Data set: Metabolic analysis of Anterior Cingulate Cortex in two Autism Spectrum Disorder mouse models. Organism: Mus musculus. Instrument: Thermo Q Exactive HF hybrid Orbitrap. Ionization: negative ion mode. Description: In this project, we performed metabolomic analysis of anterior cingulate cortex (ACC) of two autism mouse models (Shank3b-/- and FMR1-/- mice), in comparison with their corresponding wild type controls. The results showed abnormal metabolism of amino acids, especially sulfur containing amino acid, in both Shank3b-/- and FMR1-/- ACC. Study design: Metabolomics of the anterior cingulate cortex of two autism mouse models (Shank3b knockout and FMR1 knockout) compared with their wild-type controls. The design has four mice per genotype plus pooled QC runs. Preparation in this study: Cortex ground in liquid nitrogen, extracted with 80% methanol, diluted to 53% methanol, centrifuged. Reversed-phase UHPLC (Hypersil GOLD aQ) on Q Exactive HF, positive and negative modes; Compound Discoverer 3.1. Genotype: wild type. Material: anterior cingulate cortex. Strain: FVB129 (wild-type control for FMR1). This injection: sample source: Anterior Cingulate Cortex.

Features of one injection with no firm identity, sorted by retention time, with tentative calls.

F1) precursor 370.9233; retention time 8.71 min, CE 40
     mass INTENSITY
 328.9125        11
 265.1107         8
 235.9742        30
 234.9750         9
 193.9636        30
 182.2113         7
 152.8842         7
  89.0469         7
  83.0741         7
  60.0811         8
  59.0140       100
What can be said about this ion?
Reads as inorganic or metal-containing ion.

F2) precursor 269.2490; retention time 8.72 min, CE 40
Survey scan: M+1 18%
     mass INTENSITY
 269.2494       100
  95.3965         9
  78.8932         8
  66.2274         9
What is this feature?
Ion formula C17H33O2-; adduct and structure open. A better scan would help confirm this.

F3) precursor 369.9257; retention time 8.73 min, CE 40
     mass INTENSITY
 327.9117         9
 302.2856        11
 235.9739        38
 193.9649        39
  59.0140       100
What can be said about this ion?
Reads as inorganic or metal-containing ion.

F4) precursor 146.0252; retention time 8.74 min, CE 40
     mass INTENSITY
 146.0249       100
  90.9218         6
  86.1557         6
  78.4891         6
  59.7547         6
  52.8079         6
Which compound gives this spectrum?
Tentative composition C8H4NO2-. A better scan would help confirm this.

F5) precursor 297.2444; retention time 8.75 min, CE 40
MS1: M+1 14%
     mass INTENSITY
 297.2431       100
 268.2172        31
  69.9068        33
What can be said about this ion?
Tentative composition C18H33O3-. Another ion of the same compound would help confirm this.

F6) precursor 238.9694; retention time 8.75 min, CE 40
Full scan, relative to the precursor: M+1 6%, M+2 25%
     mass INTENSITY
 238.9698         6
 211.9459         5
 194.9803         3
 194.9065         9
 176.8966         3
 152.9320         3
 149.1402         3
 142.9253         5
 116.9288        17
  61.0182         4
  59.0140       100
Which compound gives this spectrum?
Tentative formulas, best first: C6H7O6S2- (score 0.60, explains 46%). If right, neutral C6H8O6S2, [M-H]-.

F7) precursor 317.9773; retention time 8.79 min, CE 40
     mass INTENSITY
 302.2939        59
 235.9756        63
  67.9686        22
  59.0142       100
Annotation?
Probably not a sample metabolite as such: salt cluster ion, C6H11NO8PNaK-.

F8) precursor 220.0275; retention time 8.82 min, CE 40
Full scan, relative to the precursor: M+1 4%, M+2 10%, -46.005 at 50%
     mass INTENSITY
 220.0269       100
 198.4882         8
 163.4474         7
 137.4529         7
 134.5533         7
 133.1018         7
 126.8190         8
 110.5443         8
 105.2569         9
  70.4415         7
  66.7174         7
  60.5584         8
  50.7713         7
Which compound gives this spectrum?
Reads as inorganic or metal-containing ion. A better scan would help confirm this.

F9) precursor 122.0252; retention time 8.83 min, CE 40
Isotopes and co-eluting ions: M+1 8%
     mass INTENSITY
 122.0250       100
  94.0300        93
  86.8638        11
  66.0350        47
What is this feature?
Precursor loses CO to 94.0300. Likely formula C6H5NO2 ([M-H]-, ion C6H4NO2-).

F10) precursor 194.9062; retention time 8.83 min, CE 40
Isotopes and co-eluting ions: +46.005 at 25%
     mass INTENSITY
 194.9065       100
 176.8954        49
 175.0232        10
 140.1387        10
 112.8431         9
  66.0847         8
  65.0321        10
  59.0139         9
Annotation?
Reads as inorganic or metal-containing ion. A better scan would help confirm this.

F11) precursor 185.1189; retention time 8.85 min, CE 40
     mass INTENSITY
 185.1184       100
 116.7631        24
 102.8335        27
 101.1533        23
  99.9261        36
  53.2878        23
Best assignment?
Tentative composition C10H17O3-. A better scan would help confirm this. The spectrum may be mixed.

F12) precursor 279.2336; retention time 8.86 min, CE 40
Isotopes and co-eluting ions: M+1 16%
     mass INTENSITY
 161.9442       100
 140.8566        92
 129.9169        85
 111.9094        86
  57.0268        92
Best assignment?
Tentative composition C18H31O2-. Much of the strong signal is not assigned to this ion.

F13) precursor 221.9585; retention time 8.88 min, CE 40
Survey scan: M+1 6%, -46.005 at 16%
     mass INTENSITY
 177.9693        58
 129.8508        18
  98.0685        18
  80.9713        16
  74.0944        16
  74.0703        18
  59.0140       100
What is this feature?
Precursor loses CO2 to 177.9693.

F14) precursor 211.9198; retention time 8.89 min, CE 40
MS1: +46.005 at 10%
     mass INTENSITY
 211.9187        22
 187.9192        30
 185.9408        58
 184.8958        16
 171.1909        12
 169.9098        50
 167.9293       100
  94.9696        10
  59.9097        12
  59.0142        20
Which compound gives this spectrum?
Reads as inorganic or metal-containing ion.

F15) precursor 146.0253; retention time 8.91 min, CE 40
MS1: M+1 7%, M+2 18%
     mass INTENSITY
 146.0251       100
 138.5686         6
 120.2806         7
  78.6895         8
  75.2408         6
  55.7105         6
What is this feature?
Tentative composition C8H4NO2-. A better scan would help confirm this.

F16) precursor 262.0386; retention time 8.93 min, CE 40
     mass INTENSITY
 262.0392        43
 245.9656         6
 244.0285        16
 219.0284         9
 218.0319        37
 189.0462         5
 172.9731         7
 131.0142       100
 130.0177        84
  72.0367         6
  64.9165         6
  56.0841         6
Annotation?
Reads as metal adduct ion.
